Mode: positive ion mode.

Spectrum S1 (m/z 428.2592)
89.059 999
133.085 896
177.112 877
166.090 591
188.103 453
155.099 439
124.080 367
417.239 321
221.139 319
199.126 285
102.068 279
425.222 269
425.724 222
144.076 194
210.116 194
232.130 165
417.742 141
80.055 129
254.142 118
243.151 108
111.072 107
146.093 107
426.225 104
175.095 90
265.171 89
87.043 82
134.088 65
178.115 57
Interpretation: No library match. No formula scored well. Fragments with one fitting formula: 89.059 C4H9O2+, 87.043 C4H7O2+. Often a marker: 89.059 (polyethylene glycol unit); isomers are possible. Observed at 2.7 min.

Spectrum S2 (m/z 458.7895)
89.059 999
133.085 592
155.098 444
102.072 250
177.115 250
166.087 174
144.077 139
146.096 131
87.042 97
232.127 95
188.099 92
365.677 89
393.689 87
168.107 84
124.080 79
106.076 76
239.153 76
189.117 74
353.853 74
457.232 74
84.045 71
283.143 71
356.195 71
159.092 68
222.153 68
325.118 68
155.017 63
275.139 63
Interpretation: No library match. No formula scored well. Fragments with one fitting formula: 146.096 C10H12N+, 89.059 C4H9O2+, 84.045 C4H6NO+. Often a marker: 89.059 (polyethylene glycol unit); isomers are possible. Observed at 2.7 min.

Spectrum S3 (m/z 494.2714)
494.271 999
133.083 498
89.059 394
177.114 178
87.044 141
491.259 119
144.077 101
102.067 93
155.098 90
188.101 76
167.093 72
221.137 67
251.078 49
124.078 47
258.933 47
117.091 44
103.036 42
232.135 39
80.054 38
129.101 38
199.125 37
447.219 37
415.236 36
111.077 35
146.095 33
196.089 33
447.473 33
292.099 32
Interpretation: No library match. No formula scored well. Fragments with one fitting formula: 89.059 C4H9O2+, 87.044 C4H7O2+. Often a marker: 89.059 (polyethylene glycol unit); isomers are possible. Observed at 2.8 min.

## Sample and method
Species: Homo sapiens
MS platform: maXis
Material: feces
Extract: methanol-water (1:1)
Clinical group: healthy
Method: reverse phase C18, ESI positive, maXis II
Data set: twin study
Repository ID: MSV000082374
